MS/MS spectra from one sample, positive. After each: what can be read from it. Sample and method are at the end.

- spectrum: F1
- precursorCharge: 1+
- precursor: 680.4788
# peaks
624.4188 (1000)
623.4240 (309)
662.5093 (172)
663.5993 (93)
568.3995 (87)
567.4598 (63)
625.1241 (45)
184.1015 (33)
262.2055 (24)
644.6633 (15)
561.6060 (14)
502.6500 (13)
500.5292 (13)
Candidate ion formulas, none certain: C42H67NO4P+ (score 0.19, explains 63%). Losses from the precursor: C4H8 to 624.4188. RT = 3140 s

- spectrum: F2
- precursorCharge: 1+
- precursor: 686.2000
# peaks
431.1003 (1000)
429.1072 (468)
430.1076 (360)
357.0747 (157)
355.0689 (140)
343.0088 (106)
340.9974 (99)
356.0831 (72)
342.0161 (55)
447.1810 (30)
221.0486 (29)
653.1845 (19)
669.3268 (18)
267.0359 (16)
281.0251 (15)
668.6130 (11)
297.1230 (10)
Reads as siloxane background ion. A better scan would help confirm this. RT = 3098 s

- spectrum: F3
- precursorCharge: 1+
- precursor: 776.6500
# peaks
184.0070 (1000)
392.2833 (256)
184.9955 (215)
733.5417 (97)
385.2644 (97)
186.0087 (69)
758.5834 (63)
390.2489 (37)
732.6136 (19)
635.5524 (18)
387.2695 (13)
Tentative composition C44H91NO7P+. A better scan would help confirm this. RT = 3159 s

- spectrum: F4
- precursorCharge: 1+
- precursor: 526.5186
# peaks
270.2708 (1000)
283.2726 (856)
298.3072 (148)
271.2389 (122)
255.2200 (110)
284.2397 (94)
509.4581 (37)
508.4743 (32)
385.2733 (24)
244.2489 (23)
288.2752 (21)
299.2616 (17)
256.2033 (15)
Tentative composition C33H68NO3+. A better scan would help confirm this. RT = 3153 s

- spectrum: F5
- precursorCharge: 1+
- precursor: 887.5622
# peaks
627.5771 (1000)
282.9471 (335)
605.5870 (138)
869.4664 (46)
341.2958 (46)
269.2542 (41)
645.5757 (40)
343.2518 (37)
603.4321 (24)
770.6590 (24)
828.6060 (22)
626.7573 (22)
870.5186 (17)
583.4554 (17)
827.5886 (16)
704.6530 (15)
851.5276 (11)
The ion is C45H85NaO13P+. A better scan would help confirm this. RT = 3129 s

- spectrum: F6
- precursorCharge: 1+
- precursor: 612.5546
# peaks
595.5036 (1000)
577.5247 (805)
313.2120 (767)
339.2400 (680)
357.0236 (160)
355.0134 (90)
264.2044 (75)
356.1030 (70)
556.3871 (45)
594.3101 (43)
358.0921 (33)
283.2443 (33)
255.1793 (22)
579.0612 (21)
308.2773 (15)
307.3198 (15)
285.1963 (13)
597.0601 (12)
Tentative composition C37H74NO5+. Some main peaks are unassigned, so the spectrum may be mixed. RT = 3186 s

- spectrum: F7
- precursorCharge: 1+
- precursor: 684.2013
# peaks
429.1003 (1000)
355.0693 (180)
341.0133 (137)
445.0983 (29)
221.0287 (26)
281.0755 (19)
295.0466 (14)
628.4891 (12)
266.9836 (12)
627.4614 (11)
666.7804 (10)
Reads as siloxane background ion. A better scan would help confirm this. RT = 3096 s

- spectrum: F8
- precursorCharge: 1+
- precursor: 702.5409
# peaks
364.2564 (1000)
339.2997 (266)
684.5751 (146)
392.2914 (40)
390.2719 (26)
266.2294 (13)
The ion is C39H77NO7P+. A better scan would help confirm this. Some main peaks are unassigned, so the spectrum may be mixed. RT = 3189 s

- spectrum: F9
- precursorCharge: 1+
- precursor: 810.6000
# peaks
184.0160 (1000) C7H7NO3P+
751.5529 (859) C43H78NO7P+•
627.5892 (155) C39H79O5+
750.6276 (128)
625.5476 (78)
669.6026 (66)
184.9040 (57)
655.6054 (46) C44H79O3+
752.6078 (26)
524.3978 (17)
626.5377 (16)
526.3561 (16)
537.5699 (15)
793.6282 (13)
605.6633 (13)
Likely formula C46H84NO8P ([M+H]+, ion C46H85NO8P+). RT = 3108 s

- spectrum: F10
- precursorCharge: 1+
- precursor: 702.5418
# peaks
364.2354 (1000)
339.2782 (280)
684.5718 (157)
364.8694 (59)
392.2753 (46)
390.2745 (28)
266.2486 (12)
Candidate ion formulas, none certain: C39H77NO7P+ (score 0.36, explains 76%). RT = 3109 s

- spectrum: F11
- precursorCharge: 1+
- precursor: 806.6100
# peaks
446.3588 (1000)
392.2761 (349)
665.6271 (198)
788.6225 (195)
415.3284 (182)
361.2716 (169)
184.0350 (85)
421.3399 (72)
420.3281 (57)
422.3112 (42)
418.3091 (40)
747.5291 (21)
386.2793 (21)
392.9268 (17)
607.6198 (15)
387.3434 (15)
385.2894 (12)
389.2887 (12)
Tentative composition C47H85NO7P+. A better scan would help confirm this. RT = 3178 s

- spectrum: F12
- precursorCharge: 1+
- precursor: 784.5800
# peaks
184.0123 (1000)
725.5450 (372) C42H78O7P+ loss of C2H5NO
724.5693 (251)
643.5931 (193)
601.5627 (60)
184.9401 (45)
629.6351 (35)
600.5599 (35)
599.5143 (25)
309.3011 (24)
723.5564 (17)
741.5704 (15)
766.6790 (11)
Tentative composition C44H83NO8P+. A better scan would help confirm this. RT = 3097 s

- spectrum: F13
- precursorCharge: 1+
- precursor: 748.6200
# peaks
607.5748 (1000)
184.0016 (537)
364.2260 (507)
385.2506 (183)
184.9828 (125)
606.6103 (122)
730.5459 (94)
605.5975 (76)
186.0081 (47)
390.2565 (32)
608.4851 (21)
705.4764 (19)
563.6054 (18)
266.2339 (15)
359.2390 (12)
Tentative composition C42H87NO7P+. A better scan would help confirm this. RT = 3098 s

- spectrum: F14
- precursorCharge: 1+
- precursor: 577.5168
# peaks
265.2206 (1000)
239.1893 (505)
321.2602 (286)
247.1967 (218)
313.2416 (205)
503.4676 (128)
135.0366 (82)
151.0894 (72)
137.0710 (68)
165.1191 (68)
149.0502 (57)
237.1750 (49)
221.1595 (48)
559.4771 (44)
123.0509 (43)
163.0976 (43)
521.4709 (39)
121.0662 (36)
Tentative composition C37H69O4+. A better scan would help confirm this. Some main peaks are unassigned, so the spectrum may be mixed. RT = 3187 s

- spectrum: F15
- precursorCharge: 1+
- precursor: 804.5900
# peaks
420.3093 (1000) C25H42NO4+
385.2460 (294)
786.5782 (148) C47H81NO6P+ loss of H2O
184.0325 (105)
605.5797 (98)
420.9462 (49)
663.5916 (40)
760.5778 (32)
761.5740 (25)
185.0195 (20)
322.3320 (19)
385.8726 (15)
745.5032 (14)
418.3109 (12)
508.2950 (12)
619.5600 (11)
Tentative composition C47H83NO7P+. Class: Glycerophospholipids. A better scan would help confirm this. RT = 3147 s

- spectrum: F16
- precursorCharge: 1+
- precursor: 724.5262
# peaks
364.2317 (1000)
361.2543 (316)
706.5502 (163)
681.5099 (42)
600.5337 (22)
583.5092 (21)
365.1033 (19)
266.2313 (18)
Tentative composition C41H75NO7P+. A better scan would help confirm this. RT = 3154 s

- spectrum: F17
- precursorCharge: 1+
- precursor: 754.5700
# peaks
392.2966 (1000) C27H38NO+
363.2923 (310) C26H37N+•
613.5853 (185)
736.6180 (172)
393.2859 (106)
364.2615 (83)
394.3033 (50)
391.4268 (42) C28H55+
695.4904 (29)
362.2965 (26)
294.2986 (18)
361.2772 (15)
390.3016 (11)
365.2800 (10)
Tentative composition C43H81NO7P+. RT = 3103 s

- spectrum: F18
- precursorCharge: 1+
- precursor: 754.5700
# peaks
392.2901 (1000) C20H43NO4P+
363.2851 (287)
613.6019 (211)
736.5833 (174)
393.2852 (124)
394.3018 (61)
364.2538 (57)
695.5004 (40)
362.2917 (30)
711.5615 (24)
391.3680 (24)
361.2750 (17)
294.2804 (15)
365.2680 (15)
420.3882 (13)
390.2876 (12)
710.5560 (11)
Tentative composition C43H81NO7P+. Class: Glycerophospholipids. RT = 3164 s

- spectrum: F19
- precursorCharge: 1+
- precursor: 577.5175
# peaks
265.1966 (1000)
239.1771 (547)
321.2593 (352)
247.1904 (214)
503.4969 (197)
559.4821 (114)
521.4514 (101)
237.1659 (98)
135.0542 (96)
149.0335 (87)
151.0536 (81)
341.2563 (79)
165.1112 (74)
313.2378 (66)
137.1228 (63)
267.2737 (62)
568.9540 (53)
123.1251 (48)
The ion is C37H69O4+. A better scan would help confirm this. RT = 3126 s

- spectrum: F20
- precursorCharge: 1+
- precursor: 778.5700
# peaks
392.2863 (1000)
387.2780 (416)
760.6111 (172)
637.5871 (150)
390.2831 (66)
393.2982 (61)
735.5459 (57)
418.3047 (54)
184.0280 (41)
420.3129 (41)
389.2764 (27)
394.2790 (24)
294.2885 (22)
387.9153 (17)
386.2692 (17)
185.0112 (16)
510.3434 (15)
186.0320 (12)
Tentative composition C45H81NO7P+. RT = 3165 s

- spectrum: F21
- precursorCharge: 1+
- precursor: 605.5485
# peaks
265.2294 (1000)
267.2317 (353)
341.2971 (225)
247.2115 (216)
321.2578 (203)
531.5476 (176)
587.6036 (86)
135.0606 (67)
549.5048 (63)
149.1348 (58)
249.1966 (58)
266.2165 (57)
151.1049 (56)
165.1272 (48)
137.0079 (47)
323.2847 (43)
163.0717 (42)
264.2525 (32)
Tentative composition C39H73O4+. RT = 3133 s

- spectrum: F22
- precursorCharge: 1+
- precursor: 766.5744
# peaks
406.3226 (1000)
625.5556 (566) C42H73O3+
184.0369 (247) C4H11NO5P+
361.2611 (236) C22H35NO3+•
748.6178 (140)
707.5553 (85)
378.2557 (67)
389.2991 (30)
526.3576 (24)
392.3134 (20)
723.5624 (18)
308.3668 (14)
626.5706 (13)
480.3709 (12)
749.4545 (12)
Tentative composition C44H81NO7P+. A better scan would help confirm this. RT = 3091 s

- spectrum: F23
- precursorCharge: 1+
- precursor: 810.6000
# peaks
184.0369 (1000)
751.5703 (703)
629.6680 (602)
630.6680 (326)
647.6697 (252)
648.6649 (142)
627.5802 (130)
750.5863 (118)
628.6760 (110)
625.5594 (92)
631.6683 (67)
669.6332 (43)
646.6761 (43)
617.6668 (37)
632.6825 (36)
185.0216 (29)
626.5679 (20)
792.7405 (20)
Tentative composition C46H85NO8P+. RT = 3170 s

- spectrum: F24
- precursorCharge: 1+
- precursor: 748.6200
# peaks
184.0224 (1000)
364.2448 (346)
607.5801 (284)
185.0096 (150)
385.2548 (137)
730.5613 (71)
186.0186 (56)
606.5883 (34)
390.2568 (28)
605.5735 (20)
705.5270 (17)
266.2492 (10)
Tentative composition C42H87NO7P+. A better scan would help confirm this. RT = 3158 s

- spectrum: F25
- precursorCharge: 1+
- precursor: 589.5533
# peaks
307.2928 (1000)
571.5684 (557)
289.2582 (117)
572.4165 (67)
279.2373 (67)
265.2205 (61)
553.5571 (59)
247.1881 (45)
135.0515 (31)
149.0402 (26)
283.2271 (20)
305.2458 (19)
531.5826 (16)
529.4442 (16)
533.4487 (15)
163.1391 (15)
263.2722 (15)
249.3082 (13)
The ion is C39H73O3+. A better scan would help confirm this. Some main peaks are unassigned, so the spectrum may be mixed. RT = 3188 s

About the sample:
Organism: Homo sapiens
Instrument: LTQ Orbitrap Velos
Preparation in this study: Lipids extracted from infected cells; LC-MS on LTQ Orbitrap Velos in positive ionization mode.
Sample metadata: treatment: icSARS-CoV infection; method: lipidomics, positive ionization, LTQ Orbitrap Velos; dose: MOI 5; material: cells; strain: 2B4; time: 12 h post-infection
Dataset: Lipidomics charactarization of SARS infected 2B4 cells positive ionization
Keywords: proteomics
Repository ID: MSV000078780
